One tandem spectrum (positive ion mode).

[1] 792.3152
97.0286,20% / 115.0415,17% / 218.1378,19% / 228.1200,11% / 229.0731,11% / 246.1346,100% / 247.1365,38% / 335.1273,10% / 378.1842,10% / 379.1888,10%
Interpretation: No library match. No confident formula. Small ions: 97.0286 C5H5O2+. Retention time: 1.0 min.

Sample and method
Organism: Clostridium cadaveris
Mass spectrometer: maXis
Preparation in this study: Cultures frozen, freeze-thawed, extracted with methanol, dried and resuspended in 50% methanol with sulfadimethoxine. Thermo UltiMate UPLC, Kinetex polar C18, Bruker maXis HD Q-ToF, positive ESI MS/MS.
Extract: methanol
Medium: fecal culture medium with bile salts
Method: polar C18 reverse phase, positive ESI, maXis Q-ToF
Time: 72 h anaerobic incubation
Strain: Clostridium cadaveris CC88A
Material: bacterial culture
Title: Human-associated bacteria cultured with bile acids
